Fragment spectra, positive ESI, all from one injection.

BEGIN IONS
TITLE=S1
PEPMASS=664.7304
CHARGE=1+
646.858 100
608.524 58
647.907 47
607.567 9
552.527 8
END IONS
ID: Likely inorganic or metal-containing ion. RT = 29.5 min

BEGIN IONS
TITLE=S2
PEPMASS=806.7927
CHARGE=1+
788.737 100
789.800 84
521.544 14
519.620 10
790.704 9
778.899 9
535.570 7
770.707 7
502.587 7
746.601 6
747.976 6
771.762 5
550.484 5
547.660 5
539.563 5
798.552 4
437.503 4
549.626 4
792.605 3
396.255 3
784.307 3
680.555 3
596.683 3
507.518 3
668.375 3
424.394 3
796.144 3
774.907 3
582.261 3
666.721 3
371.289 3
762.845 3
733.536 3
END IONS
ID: Ion formula probably C52H104NO4+. A better scan would help confirm this. RT = 29.5 min

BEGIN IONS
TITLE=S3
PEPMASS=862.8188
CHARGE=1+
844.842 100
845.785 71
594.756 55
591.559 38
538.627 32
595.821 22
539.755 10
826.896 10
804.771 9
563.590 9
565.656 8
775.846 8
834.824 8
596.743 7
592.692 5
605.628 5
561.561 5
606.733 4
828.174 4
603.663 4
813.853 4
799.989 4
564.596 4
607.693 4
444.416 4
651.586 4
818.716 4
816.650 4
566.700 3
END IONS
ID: Ion formula probably C55H108NO5+. RT = 29.6 min

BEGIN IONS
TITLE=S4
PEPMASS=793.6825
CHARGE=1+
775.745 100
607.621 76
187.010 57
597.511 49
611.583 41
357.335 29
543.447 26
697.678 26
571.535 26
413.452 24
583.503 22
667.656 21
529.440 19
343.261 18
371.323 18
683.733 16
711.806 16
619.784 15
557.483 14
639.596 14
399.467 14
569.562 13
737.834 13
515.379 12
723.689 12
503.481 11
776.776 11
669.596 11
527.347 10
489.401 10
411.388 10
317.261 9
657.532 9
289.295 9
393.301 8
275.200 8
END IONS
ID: The ion is C56H89O2+. A better scan would help confirm this. RT = 29.5 min

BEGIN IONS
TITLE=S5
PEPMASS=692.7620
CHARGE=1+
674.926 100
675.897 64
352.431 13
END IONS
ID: Likely inorganic or metal-containing ion. A better scan would help confirm this. RT = 29.6 min

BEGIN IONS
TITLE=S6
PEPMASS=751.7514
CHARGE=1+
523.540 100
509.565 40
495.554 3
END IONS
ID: Ion formula probably C49H99O4+. A better scan would help confirm this. RT = 29.6 min

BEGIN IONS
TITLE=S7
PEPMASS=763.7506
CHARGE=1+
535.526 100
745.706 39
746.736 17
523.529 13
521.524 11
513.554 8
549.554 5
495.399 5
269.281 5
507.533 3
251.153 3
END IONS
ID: Ion formula probably C50H99O4+. A better scan would help confirm this. RT = 29.6 min

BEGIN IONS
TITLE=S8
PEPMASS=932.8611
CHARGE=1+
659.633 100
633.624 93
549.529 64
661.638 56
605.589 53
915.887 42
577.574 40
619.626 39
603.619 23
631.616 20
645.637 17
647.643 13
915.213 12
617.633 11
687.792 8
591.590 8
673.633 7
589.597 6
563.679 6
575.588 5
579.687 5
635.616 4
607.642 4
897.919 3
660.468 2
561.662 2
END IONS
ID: Ion formula probably C59H114NO6+. RT = 29.6 min

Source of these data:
Source given for the study: soil microbial community
Acquired on: LTQ Orbitrap Velos Pro
Preparation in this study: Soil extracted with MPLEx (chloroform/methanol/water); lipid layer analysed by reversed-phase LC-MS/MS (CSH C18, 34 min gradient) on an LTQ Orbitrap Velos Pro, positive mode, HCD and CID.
Run details: method: LC-MS/MS positive mode, reversed-phase lipidomics; treatment: rewetting with water to 19% gravimetric water; material: arid grassland soil; time: 30 min after wet-up
Dataset: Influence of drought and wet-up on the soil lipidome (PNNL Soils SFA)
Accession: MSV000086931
